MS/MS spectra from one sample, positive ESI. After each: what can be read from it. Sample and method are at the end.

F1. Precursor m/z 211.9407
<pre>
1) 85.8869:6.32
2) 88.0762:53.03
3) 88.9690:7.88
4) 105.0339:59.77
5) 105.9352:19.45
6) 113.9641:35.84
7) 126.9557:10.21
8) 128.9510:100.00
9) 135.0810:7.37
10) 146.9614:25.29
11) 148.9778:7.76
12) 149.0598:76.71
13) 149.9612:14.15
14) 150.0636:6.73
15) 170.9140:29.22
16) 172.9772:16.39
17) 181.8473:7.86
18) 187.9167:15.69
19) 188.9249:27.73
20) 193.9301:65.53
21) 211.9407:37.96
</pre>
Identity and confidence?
Likely inorganic or metal-containing ion. (p = 0.80). It comes off at 22 s.

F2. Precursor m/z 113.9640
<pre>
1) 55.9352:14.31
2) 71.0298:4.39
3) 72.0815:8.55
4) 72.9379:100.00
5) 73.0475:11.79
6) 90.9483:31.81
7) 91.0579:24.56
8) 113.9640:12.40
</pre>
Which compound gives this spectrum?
Reads as iron adduct ion (FeC2H4NO+). (p = 0.97). It comes off at 25 s.

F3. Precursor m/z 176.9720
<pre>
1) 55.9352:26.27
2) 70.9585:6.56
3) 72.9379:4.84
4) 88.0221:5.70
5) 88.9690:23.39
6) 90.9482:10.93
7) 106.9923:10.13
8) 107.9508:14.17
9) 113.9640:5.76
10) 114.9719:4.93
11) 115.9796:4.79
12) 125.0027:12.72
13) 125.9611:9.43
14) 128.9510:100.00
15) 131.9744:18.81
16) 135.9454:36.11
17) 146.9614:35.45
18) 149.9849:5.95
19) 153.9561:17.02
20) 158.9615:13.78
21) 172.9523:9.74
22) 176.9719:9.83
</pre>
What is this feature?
Likely inorganic or metal-containing ion. (p = 0.80). It comes off at 26 s.

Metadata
Acquired on: Q Exactive
Study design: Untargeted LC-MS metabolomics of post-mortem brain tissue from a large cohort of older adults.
Sample: run type: blank
Project: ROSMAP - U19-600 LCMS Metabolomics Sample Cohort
Tags: brain
